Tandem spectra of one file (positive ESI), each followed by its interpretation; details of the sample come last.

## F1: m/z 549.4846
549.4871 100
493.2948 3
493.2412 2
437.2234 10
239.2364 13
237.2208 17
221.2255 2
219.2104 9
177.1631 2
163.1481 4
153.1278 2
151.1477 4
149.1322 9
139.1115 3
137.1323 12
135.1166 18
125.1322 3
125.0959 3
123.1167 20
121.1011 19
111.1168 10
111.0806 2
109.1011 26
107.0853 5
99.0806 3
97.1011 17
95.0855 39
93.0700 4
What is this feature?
Ion C35H65O4+, likely [M+H-H2O]+ of C35H66O5; structure open. This scan alone may not settle the call. RT = 2615 s.
Fragment ions: m/z 93.0700 C7H9+; m/z 95.0855 C7H11+; m/z 97.1011 C7H13+; m/z 99.0806 C6H11O+; m/z 107.0853 C8H11+; m/z 109.1011 C8H13+; m/z 111.0806 C7H11O+; m/z 111.1168 C8H15+; m/z 121.1011 C9H13+; m/z 123.1167 C9H15+; m/z 125.0959 C8H13O+; m/z 125.1322 C9H17+; m/z 135.1166 C10H15+; m/z 137.1323 C10H17+; m/z 139.1115 C9H15O+; m/z 149.1322 C11H17+; m/z 151.1477 C11H19+; m/z 153.1278 C10H17O+; m/z 163.1481 C12H19+; m/z 177.1631 C13H21+; m/z 219.2104 C16H27+; m/z 221.2255 C16H29+; m/z 237.2208 C16H29O+; m/z 239.2364 C16H31O+; m/z 549.4871 precursor

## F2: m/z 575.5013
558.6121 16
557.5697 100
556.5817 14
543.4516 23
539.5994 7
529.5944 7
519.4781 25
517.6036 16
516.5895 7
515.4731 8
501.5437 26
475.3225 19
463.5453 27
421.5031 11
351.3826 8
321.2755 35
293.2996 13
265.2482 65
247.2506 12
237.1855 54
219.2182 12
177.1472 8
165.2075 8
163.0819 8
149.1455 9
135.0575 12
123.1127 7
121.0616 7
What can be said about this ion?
Tentative composition C37H67O4+. This scan alone may not settle the call. RT = 2637 s

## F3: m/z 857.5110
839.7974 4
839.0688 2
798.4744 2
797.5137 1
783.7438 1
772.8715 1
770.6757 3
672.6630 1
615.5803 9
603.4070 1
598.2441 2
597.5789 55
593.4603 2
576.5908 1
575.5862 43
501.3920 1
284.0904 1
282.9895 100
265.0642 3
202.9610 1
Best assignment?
Tentative composition C43H79NaO13P+. This scan alone may not settle the call. RT = 2650 s

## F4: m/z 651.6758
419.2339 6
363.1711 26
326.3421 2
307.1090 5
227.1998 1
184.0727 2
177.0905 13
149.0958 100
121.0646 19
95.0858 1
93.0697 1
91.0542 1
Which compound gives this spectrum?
Tentative composition C42H87N2O2+. RT = 2663 s.
Fragment ions: m/z 121.0646 C8H9O+; m/z 149.0958 C10H13O+

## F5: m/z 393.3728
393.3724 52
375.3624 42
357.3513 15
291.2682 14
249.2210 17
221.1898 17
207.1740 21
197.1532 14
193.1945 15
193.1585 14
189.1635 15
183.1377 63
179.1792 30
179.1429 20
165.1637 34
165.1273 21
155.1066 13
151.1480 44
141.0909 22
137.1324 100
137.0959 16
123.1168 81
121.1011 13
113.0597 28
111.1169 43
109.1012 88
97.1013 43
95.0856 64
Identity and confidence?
Tentative composition C26H49O2+. RT = 2670 s.
Fragment ions: m/z 95.0856 C7H11+; m/z 97.1013 C7H13+; m/z 109.1012 C8H13+; m/z 111.1169 C8H15+; m/z 113.0597 C6H9O2+; m/z 121.1011 C9H13+; m/z 123.1168 C9H15+; m/z 137.0959 C9H13O+; m/z 137.1324 C10H17+; m/z 141.0909 C8H13O2+; m/z 151.1480 C11H19+; m/z 155.1066 C9H15O2+; m/z 165.1273 C11H17O+; m/z 165.1637 C12H21+; m/z 179.1429 C12H19O+; m/z 179.1792 C13H23+; m/z 183.1377 C11H19O2+; m/z 189.1635 C14H21+; m/z 193.1585 C13H21O+; m/z 193.1945 C14H25+; m/z 197.1532 C12H21O2+; m/z 207.1740 C14H23O+; m/z 221.1898 C15H25O+; m/z 249.2210 C17H29O+; m/z 291.2682 C20H35O+; m/z 357.3513 C26H45+ (2 H2O lost); m/z 375.3624 C26H47O+ (H2O lost); m/z 393.3724 precursor

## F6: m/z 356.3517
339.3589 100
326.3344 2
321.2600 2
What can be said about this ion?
Composition C22H46NO2+; not identified further. Much of the strong signal is not assigned to this ion. RT = 2678 s

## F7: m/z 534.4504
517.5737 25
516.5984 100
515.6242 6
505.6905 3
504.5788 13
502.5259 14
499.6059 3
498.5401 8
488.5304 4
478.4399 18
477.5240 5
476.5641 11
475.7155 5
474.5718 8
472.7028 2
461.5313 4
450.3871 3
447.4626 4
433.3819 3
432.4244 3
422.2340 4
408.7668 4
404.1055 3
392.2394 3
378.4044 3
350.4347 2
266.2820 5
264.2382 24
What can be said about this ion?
Tentative composition C33H60NO4+. This scan alone may not settle the call. RT = 2682 s

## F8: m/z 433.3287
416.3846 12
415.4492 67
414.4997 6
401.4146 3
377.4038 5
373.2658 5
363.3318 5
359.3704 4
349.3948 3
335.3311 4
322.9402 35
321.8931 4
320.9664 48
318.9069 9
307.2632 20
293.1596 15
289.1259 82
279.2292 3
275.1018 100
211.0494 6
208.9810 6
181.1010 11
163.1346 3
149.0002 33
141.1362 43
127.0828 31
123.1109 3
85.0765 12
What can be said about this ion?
Tentative composition C27H45O4+. This scan alone may not settle the call. Much of the strong signal is not assigned to this ion. RT = 2684 s

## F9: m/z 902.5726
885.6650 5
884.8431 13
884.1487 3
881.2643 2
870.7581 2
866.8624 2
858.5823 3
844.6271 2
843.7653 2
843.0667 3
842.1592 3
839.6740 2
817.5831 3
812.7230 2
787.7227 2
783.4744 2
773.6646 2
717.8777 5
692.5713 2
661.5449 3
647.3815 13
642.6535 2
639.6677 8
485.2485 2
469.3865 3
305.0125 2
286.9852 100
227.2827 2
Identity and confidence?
Tentative composition C47H85NO13P+. This scan alone may not settle the call. RT = 2720 s

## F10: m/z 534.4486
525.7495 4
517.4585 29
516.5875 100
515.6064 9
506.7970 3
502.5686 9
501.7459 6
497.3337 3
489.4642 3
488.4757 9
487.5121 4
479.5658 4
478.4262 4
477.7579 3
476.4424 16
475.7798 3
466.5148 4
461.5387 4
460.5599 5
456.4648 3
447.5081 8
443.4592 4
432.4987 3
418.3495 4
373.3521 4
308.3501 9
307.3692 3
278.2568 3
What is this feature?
Tentative composition C33H60NO4+. This scan alone may not settle the call. RT = 2742 s

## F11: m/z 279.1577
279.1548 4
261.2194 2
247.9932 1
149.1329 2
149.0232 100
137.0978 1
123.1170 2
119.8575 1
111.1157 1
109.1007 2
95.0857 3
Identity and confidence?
[M+H]+ of C16H22O4; a weak lead is Dibutyl phthalate, CCCCOC(=O)c1ccccc1C(=O)OCCCC or something close to it. Likely class: Benzene and substituted derivatives. RT = 2742 s.
Possible structures for C16H22O4 [M+H]+ (probability): Dibutyl phthalate, CCCCOC(=O)c1ccccc1C(=O)OCCCC (0.52); Diisobutyl phthalate, CC(C)COC(=O)c1ccccc1C(=O)OCC(C)C (0.07); MEHP, CCCCC(CC)COC(=O)c1ccccc1C(=O)O (0.05); other (0.36)
Fragment ions: m/z 149.0232 C8H5O3+

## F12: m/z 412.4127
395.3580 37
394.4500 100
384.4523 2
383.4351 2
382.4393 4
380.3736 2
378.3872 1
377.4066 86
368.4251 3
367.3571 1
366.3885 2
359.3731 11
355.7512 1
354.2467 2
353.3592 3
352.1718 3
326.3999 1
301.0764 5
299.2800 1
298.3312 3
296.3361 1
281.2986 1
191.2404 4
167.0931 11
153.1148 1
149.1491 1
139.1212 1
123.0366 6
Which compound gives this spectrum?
Tentative composition C26H54NO2+. This scan alone may not settle the call. Much of the strong signal is not assigned to this ion. RT = 2751 s

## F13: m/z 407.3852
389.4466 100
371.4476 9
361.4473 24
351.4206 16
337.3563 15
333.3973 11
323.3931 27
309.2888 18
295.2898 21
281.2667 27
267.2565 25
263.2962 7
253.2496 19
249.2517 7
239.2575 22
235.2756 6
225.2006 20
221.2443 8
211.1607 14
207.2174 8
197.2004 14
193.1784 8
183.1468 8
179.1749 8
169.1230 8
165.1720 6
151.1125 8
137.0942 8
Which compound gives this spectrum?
Composition C27H51O2+; not identified further. This scan alone may not settle the call. Much of the strong signal is not assigned to this ion. RT = 2758 s

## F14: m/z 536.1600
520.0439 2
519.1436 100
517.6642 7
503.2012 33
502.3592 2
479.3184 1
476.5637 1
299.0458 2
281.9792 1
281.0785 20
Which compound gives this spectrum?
Reads as siloxane background ion. This scan alone may not settle the call. RT = 2761 s

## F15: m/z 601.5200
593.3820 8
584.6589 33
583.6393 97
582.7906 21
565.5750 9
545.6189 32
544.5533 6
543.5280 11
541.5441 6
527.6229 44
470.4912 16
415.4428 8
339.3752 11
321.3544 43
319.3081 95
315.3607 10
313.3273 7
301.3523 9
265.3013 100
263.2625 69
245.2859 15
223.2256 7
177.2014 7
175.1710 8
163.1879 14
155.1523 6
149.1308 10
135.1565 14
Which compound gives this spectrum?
Tentative composition C39H69O4+. This scan alone may not settle the call. RT = 2768 s

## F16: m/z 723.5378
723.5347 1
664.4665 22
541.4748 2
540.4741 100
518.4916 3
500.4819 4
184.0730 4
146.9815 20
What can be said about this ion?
Likely the lipid SM 34:2;O2 (C39H77N2O6P, [M+Na]+). This scan alone may not settle the call. RT = 2777 s.
Fragment ions: m/z 146.9815 C2H5NaO4P+; m/z 664.4665 C36H68NNaO6P+ (C3H9N lost); m/z 723.5347 precursor

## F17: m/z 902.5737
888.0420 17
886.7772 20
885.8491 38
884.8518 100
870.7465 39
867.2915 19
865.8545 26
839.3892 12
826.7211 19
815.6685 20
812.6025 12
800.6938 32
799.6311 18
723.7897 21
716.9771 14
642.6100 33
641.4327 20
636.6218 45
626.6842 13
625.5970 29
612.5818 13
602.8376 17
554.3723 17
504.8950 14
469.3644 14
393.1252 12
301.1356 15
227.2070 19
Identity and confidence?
Tentative composition C47H85NO13P+. Another ion of the same compound would help confirm this. Much of the strong signal is not assigned to this ion. RT = 2780 s

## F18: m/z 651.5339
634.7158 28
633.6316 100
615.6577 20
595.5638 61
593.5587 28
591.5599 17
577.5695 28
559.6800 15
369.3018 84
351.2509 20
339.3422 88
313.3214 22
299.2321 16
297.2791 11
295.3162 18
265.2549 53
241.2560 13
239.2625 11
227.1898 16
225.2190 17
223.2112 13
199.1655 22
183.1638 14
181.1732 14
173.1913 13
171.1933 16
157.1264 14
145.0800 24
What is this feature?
Tentative composition C43H71O4+. This scan alone may not settle the call. RT = 2783 s

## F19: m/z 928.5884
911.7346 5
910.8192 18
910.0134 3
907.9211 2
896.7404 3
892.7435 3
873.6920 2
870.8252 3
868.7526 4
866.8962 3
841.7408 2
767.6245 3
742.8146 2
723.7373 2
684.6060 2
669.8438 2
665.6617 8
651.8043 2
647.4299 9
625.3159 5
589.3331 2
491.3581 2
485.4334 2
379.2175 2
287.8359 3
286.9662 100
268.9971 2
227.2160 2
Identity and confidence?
Tentative composition C49H87NO13P+. RT = 2784 s

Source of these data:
Sample origin: Homo sapiens
Instrument: LTQ Orbitrap Velos
Treatment: mock infection (control)
Method: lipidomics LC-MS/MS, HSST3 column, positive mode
Time: 24 h
Material: primary lung fibroblasts
Project: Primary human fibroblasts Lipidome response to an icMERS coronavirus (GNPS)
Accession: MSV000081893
